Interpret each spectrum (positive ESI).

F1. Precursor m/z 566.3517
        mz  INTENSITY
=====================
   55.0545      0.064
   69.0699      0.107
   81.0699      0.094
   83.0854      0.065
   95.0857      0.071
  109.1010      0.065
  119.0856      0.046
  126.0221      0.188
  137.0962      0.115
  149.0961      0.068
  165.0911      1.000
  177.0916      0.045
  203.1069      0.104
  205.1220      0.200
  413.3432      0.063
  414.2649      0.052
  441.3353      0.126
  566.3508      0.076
Ion formula probably C31H52NO6S+. RT 7.8 min.
Peaks:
- 55.0545 C4H7+
- 69.0699 C5H9+
- 81.0699 C6H9+
- 83.0854 C6H11+
- 95.0857 C7H11+
- 109.1010 C8H13+
- 119.0856 C9H11+
- 126.0221 C2H8NO3S+
- 137.0962 C9H13O+
- 149.0961 C10H13O+
- 165.0911 C10H13O2+
- 177.0916 C11H13O2+
- 203.1069 C13H15O2+
- 205.1220 C13H17O2+
- 413.3432 C25H49O2S+
- 414.2649 C25H36NO4+
- 441.3353 C29H45O3+
- 566.3508 C31H52NO6S+ (precursor)

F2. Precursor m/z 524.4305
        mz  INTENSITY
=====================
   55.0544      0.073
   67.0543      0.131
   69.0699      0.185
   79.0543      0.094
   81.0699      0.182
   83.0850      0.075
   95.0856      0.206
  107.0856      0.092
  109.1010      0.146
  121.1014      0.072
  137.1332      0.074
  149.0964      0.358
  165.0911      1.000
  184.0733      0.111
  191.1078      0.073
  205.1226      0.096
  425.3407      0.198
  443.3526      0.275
C31H58NO5+; most likely C31H54O5 as [M+NH4]+. No structure assigned. RT 7.8 min.
Peaks:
- 55.0544 C4H7+
- 67.0543 C5H7+
- 69.0699 C5H9+
- 79.0543 C6H7+
- 81.0699 C6H9+
- 83.0850 C6H11+
- 95.0856 C7H11+
- 107.0856 C8H11+
- 109.1010 C8H13+
- 121.1014 C9H13+
- 137.1332 C10H17+
- 149.0964 C10H13O+
- 165.0911 C10H13O2+
- 184.0733 C9H12O4+•
- 205.1226 C13H17O2+
- 425.3407 C29H45O2+
- 443.3526 C29H47O3+

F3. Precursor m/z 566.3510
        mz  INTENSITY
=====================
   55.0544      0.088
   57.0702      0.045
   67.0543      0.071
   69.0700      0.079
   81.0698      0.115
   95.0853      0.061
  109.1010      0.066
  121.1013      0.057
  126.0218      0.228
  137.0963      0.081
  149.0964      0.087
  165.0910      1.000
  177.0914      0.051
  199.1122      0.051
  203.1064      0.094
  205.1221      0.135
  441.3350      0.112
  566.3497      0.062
Ion formula probably C31H52NO6S+. This scan alone may not settle the call. RT 7.7 min.
Peaks:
- 55.0544 C4H7+
- 57.0702 C4H9+
- 67.0543 C5H7+
- 69.0700 C5H9+
- 81.0698 C6H9+
- 95.0853 C7H11+
- 109.1010 C8H13+
- 121.1013 C9H13+
- 126.0218 C2H8NO3S+
- 137.0963 C9H13O+
- 149.0964 C10H13O+
- 165.0910 C10H13O2+
- 177.0914 C11H13O2+
- 199.1122 C14H15O+
- 203.1064 C13H15O2+
- 205.1221 C13H17O2+
- 441.3350 C29H45O3+
- 566.3497 C31H52NO6S+ (precursor)

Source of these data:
Source: Mus musculus
Mass spectrometer: Q Exactive
Project: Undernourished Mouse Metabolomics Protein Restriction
